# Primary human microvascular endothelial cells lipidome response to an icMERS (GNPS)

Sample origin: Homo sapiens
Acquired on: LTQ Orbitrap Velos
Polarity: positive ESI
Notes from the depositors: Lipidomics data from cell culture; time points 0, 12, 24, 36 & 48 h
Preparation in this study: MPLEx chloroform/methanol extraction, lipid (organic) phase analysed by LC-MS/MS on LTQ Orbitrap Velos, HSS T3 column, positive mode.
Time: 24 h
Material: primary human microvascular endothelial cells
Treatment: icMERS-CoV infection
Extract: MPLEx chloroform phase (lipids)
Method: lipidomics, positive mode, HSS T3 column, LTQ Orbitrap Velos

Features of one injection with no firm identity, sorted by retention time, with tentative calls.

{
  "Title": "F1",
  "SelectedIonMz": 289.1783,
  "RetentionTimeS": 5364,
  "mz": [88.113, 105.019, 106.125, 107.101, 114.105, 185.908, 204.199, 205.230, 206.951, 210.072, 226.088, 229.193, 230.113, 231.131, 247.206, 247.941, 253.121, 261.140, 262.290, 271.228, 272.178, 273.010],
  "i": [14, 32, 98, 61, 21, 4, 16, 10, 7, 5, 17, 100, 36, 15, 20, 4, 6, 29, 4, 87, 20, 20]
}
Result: Tentative composition C18H25O3+. Much of the strong signal is not assigned to this ion.

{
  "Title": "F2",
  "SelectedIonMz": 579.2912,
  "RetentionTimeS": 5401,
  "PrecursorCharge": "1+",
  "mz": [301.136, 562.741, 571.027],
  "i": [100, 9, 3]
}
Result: Tentative composition C32H44NaO8+. This scan alone may not settle the call. Much of the strong signal is not assigned to this ion.

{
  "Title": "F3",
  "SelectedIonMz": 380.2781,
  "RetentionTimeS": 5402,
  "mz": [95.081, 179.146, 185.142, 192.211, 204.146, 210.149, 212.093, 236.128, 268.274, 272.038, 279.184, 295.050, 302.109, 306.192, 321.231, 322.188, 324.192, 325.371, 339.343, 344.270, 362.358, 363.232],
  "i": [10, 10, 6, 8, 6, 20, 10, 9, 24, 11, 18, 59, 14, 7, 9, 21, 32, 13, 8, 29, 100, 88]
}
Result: Tentative composition C22H38NO4+. This scan alone may not settle the call. Much of the strong signal is not assigned to this ion.
